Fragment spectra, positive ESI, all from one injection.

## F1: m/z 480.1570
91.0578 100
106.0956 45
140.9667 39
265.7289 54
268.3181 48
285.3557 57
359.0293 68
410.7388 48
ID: Likely siloxane background ion. A better scan would help confirm this. Eluted at 28 s.

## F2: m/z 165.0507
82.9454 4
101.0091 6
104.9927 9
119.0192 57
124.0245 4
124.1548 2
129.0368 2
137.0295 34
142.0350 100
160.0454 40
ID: Reads as magnesium adduct ion (MgC6H9N2O2+). Eluted at 29 s.

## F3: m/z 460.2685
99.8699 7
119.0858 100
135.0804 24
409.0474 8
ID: Tentative composition C26H38NO6+. A better scan would help confirm this. Eluted at 29 s.

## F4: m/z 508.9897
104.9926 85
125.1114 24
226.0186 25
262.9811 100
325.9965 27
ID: Likely inorganic or metal-containing ion. A better scan would help confirm this. Eluted at 29 s.

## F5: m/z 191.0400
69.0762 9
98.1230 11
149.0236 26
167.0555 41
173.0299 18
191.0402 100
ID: Likely siloxane background ion. A better scan would help confirm this. The spectrum may be mixed. Eluted at 29 s.

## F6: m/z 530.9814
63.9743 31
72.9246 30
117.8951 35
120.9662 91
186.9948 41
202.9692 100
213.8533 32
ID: Likely inorganic or metal-containing ion. Eluted at 31 s.

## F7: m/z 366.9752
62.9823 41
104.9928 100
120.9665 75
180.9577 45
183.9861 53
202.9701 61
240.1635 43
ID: Likely inorganic or metal-containing ion. Eluted at 31 s.

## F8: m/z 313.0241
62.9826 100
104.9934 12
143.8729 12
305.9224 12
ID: Likely inorganic or metal-containing ion. Eluted at 31 s.

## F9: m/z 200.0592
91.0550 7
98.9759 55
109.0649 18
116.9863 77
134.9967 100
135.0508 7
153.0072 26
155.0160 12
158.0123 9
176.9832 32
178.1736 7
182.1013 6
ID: Reads as calcium adduct ion (CaC8H13N2Na+). The spectrum may be mixed. Eluted at 31 s.

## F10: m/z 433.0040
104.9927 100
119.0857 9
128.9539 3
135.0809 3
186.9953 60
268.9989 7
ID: Reads as salt cluster ion (C10H15O10Na6+). Eluted at 32 s.

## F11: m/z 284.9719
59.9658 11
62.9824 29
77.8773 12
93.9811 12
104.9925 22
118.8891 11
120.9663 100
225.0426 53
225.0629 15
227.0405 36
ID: Reads as salt cluster ion (C4H9O8PNa3+). Eluted at 32 s.

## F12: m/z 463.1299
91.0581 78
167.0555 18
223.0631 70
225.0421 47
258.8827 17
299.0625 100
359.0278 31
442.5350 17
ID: Tentative composition C23H22F3N2O3S+. Class: Organooxygen compounds. Eluted at 32 s.

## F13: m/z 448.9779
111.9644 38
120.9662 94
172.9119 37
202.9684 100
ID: Likely inorganic or metal-containing ion. Eluted at 32 s.

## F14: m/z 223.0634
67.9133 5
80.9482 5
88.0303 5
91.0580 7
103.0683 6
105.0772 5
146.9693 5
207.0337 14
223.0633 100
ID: Likely siloxane background ion. A better scan would help confirm this. Eluted at 33 s.

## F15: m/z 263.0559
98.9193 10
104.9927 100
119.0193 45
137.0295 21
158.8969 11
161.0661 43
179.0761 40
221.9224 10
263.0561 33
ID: Likely inorganic or metal-containing ion. A better scan would help confirm this. Eluted at 33 s.

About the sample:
Source: Homo sapiens
Acquired on: Thermo Scientific Q Exactive Orbitrap
Study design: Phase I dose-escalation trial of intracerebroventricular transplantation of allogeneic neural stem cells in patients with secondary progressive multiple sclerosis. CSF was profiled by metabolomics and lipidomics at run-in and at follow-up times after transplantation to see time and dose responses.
Run details: treatment: intracerebroventricular transplantation of allogeneic neural stem cells; clinical group: secondary progressive multiple sclerosis; time: 12 months after transplantation; material: cerebrospinal fluid; method: lipidomics positive mode
Project: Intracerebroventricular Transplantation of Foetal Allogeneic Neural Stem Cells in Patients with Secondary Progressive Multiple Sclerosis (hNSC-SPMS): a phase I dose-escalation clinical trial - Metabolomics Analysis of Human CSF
